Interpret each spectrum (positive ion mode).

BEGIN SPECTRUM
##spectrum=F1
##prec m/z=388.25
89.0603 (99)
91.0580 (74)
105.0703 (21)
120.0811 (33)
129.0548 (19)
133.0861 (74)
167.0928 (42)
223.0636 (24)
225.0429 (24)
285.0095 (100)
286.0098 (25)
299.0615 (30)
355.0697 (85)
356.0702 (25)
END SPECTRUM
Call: Probably not a sample metabolite as such: magnesium adduct ion, MgC14H37N4O5Na+. Confidence 0.85. Elutes at 520 s.

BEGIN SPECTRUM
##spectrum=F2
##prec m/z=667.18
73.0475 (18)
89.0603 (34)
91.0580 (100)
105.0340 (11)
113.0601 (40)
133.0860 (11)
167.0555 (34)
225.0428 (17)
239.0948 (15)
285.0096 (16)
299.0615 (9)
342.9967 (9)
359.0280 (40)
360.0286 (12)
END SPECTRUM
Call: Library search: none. Formula: undetermined. Low-mass fragments fit 113.0601 C6H9O2+, 89.0603 C4H9O2+. Commonly read as 89.0603 (polyethylene glycol unit), though other structures fit. Elutes at 532 s.

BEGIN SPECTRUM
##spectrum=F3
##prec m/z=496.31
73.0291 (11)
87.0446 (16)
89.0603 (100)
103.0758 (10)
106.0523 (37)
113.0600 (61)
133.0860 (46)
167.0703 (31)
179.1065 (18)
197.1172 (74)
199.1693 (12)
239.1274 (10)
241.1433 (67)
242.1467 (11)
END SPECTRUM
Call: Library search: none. Formula: undetermined. Low-mass fragments fit 113.0600 C6H9O2+, 103.0758 C5H11O2+, 89.0603 C4H9O2+, 87.0446 C4H7O2+, 73.0291 C3H5O2+. Commonly read as 89.0603 (polyethylene glycol unit), though other structures fit. Elutes at 531 s.

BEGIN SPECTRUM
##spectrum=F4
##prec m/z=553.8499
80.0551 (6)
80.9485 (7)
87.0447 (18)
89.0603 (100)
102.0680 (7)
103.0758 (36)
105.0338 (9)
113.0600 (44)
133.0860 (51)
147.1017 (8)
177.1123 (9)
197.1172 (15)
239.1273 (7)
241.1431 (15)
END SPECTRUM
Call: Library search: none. Formula: undetermined. Low-mass fragments fit 113.0600 C6H9O2+, 103.0758 C5H11O2+, 89.0603 C4H9O2+, 87.0447 C4H7O2+. Commonly read as 89.0603 (polyethylene glycol unit), though other structures fit. Elutes at 519 s.

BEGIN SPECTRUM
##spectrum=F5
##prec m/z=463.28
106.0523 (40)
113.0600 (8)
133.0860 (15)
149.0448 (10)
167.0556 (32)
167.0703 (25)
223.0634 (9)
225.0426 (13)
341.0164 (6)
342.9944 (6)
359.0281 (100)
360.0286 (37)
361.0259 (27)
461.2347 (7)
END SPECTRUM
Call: Reads as siloxane background ion. Confidence 0.95. Elutes at 520 s.

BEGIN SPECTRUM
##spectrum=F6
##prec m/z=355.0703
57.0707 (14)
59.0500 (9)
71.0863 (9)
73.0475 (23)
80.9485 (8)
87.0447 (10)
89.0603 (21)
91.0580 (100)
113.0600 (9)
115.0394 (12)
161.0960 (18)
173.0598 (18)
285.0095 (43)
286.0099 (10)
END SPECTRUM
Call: Reads as siloxane background ion. Confidence 0.95. Elutes at 524 s.

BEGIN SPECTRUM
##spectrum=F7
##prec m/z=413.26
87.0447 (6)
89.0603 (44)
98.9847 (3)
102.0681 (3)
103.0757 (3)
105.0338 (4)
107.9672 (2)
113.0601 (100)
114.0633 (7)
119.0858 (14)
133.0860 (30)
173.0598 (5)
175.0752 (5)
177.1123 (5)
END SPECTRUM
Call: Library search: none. Formula: undetermined. Low-mass fragments fit 119.0858 C9H11+, 113.0601 C6H9O2+, 89.0603 C4H9O2+, 87.0447 C4H7O2+. Commonly read as 89.0603 (polyethylene glycol unit), though other structures fit. Elutes at 518 s.

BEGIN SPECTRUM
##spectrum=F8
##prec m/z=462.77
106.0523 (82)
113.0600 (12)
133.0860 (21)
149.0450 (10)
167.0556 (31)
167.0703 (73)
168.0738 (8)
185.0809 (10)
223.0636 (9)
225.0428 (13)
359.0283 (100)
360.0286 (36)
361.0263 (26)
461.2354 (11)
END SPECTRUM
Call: Reads as siloxane background ion. Confidence 0.95. Elutes at 525 s.

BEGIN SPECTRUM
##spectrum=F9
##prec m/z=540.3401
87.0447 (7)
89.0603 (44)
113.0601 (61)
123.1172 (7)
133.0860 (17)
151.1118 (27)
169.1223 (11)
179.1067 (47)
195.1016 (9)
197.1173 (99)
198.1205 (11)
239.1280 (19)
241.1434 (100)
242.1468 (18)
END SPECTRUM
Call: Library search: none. Formula: undetermined. Low-mass fragments fit 123.1172 C9H15+, 113.0601 C6H9O2+, 89.0603 C4H9O2+, 87.0447 C4H7O2+. Commonly read as 89.0603 (polyethylene glycol unit), though other structures fit. Elutes at 528 s.

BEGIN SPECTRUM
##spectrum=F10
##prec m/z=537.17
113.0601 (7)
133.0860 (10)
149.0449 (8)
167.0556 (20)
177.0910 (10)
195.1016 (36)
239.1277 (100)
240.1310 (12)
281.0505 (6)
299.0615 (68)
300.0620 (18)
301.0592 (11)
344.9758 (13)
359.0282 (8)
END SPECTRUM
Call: Reads as siloxane background ion. Confidence 0.95. Elutes at 526 s.

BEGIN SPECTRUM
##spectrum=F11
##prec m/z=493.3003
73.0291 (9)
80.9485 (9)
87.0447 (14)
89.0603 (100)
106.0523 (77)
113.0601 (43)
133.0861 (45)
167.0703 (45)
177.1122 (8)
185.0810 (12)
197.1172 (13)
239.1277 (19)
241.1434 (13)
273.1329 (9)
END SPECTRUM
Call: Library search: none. Formula: undetermined. Low-mass fragments fit 113.0601 C6H9O2+, 89.0603 C4H9O2+, 87.0447 C4H7O2+, 73.0291 C3H5O2+. Commonly read as 89.0603 (polyethylene glycol unit), though other structures fit. Elutes at 530 s.

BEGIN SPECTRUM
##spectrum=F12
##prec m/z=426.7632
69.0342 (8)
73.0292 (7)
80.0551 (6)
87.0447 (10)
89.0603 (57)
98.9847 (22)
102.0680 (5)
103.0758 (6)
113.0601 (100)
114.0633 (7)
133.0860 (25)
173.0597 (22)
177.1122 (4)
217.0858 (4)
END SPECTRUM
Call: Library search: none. Formula: undetermined. Low-mass fragments fit 113.0601 C6H9O2+, 103.0758 C5H11O2+, 89.0603 C4H9O2+, 87.0447 C4H7O2+, 73.0292 C3H5O2+, 69.0342 C4H5O+. Commonly read as 89.0603 (polyethylene glycol unit), though other structures fit. Elutes at 527 s.

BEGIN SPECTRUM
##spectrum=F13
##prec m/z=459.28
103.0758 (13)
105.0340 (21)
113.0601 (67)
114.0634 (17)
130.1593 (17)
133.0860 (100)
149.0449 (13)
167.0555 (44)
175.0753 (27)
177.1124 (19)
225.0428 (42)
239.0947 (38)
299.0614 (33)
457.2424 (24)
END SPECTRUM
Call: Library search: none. Formula: undetermined. Low-mass fragments fit 130.1593 C8H20N+, 113.0601 C6H9O2+, 103.0758 C5H11O2+. Elutes at 520 s.

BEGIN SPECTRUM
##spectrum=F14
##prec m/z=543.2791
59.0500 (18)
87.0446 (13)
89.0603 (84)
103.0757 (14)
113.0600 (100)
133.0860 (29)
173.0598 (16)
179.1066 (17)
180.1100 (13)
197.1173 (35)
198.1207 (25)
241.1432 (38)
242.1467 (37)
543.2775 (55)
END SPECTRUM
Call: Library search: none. Formula: undetermined. Low-mass fragments fit 113.0600 C6H9O2+, 103.0757 C5H11O2+, 89.0603 C4H9O2+, 87.0446 C4H7O2+, 59.0500 C3H7O+. Commonly read as 89.0603 (polyethylene glycol unit), though other structures fit. Elutes at 524 s.

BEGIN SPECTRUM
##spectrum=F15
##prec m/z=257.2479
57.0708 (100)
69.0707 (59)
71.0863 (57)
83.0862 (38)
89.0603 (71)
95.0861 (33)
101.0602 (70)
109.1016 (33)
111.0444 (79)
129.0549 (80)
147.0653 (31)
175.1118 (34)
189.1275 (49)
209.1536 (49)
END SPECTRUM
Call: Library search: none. Formula: undetermined. Low-mass fragments fit 101.0602 C5H9O2+, 89.0603 C4H9O2+, 83.0862 C6H11+, 71.0863 C5H11+, 69.0707 C5H9+. Commonly read as 89.0603 (polyethylene glycol unit), though other structures fit. Elutes at 523 s.

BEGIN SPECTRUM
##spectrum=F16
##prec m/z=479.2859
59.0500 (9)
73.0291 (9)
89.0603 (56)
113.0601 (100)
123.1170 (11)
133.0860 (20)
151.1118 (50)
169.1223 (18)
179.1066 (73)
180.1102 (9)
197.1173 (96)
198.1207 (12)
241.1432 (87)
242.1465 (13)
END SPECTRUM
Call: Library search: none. Formula: undetermined. Low-mass fragments fit 123.1170 C9H15+, 113.0601 C6H9O2+, 89.0603 C4H9O2+, 73.0291 C3H5O2+, 59.0500 C3H7O+. Commonly read as 89.0603 (polyethylene glycol unit), though other structures fit. Elutes at 524 s.

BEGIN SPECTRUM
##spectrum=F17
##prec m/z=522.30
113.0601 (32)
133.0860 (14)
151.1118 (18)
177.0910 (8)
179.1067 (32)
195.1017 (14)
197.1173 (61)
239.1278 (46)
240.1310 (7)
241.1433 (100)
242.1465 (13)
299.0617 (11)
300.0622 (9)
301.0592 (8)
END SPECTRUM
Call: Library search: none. Formula: undetermined. Low-mass fragments fit 113.0601 C6H9O2+. Elutes at 525 s.

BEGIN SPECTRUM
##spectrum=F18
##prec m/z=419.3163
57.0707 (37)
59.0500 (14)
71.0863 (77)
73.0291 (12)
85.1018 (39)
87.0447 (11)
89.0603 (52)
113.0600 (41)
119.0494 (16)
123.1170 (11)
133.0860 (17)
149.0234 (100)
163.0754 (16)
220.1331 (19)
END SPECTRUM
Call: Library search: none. Formula: undetermined. Low-mass fragments fit 123.1170 C9H15+, 113.0600 C6H9O2+, 89.0603 C4H9O2+, 87.0447 C4H7O2+, 85.1018 C6H13+, 73.0291 C3H5O2+, 71.0863 C5H11+, 59.0500 C3H7O+. Commonly read as 89.0603 (polyethylene glycol unit), though other structures fit. Elutes at 521 s.

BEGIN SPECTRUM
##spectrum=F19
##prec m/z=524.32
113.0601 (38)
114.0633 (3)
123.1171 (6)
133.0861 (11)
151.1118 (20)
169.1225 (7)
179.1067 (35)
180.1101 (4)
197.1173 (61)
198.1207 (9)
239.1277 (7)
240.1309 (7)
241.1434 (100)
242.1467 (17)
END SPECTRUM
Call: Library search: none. Formula: undetermined. Low-mass fragments fit 123.1171 C9H15+, 113.0601 C6H9O2+. Elutes at 524 s.

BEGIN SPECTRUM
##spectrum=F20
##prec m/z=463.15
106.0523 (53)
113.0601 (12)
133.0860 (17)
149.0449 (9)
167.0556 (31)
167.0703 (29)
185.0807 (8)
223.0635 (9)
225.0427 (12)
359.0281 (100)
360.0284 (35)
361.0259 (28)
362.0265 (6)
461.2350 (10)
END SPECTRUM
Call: Reads as siloxane background ion. Confidence 0.95. Elutes at 520 s.

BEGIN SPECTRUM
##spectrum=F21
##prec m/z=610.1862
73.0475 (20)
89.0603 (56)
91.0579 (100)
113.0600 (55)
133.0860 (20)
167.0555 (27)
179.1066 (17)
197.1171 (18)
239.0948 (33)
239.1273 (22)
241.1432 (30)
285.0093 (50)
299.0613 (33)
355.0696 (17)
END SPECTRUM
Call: Reads as siloxane background ion. Confidence 0.95. Elutes at 521 s.

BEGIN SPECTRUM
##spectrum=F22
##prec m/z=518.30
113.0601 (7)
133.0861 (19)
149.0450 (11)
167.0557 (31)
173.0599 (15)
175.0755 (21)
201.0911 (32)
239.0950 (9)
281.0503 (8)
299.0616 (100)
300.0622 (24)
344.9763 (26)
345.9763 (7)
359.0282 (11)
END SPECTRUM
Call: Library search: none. Formula: undetermined. Low-mass fragments fit 149.0450 C5H9O5+, 113.0601 C6H9O2+. Elutes at 535 s.

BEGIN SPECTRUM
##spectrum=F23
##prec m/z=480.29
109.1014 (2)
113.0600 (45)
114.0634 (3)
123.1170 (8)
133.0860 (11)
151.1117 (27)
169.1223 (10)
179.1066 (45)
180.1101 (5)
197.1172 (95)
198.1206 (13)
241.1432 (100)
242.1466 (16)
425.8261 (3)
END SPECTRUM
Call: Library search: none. Formula: undetermined. Low-mass fragments fit 123.1170 C9H15+, 113.0600 C6H9O2+. Elutes at 518 s.

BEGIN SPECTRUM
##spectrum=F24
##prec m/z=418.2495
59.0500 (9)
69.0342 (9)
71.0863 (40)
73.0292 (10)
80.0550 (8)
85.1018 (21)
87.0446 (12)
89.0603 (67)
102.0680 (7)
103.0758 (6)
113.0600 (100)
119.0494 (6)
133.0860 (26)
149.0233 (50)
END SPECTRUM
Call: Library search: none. Formula: undetermined. Low-mass fragments fit 113.0600 C6H9O2+, 89.0603 C4H9O2+, 87.0446 C4H7O2+, 85.1018 C6H13+, 73.0292 C3H5O2+, 71.0863 C5H11+, 69.0342 C4H5O+, 59.0500 C3H7O+. Commonly read as 89.0603 (polyethylene glycol unit), though other structures fit. Elutes at 529 s.

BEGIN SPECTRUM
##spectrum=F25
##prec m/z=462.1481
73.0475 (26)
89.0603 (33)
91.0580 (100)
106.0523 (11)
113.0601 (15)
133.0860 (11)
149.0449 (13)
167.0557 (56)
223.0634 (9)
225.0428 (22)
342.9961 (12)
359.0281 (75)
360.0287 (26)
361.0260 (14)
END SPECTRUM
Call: Reads as siloxane background ion. Confidence 0.95. Elutes at 534 s.

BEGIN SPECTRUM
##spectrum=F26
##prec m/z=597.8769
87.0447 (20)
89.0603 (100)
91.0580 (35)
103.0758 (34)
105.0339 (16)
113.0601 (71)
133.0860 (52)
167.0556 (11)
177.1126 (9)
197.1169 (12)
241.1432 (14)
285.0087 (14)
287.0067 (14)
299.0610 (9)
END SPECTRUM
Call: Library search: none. Formula: undetermined. Low-mass fragments fit 113.0601 C6H9O2+, 103.0758 C5H11O2+, 89.0603 C4H9O2+, 87.0447 C4H7O2+. Commonly read as 89.0603 (polyethylene glycol unit), though other structures fit. Elutes at 533 s.

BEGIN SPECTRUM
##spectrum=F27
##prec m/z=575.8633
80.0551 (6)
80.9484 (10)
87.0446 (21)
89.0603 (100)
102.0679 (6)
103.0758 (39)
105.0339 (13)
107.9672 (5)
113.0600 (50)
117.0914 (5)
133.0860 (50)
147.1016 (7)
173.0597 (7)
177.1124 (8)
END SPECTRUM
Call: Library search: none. Formula: undetermined. Low-mass fragments fit 113.0600 C6H9O2+, 103.0758 C5H11O2+, 89.0603 C4H9O2+, 87.0446 C4H7O2+. Commonly read as 89.0603 (polyethylene glycol unit), though other structures fit. Elutes at 523 s.

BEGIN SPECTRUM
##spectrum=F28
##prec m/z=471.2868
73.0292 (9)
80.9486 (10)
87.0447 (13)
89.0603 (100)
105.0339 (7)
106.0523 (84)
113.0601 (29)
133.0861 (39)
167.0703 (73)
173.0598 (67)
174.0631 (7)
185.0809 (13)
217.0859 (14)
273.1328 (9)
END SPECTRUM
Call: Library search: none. Formula: undetermined. Low-mass fragments fit 113.0601 C6H9O2+, 89.0603 C4H9O2+, 87.0447 C4H7O2+, 73.0292 C3H5O2+. Commonly read as 89.0603 (polyethylene glycol unit), though other structures fit. Elutes at 523 s.

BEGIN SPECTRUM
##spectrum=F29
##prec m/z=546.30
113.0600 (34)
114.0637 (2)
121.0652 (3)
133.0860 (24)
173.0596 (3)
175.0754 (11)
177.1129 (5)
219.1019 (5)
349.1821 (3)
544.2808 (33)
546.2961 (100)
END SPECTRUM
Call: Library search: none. Formula: undetermined. Low-mass fragments fit 121.0652 C8H9O+, 113.0600 C6H9O2+. Elutes at 523 s.

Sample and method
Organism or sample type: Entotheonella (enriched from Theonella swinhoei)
Mass spectrometer: Q Exactive
Study: Theonella swinhoei (yellow chemotype) and Entotheonella enriched cell fractions
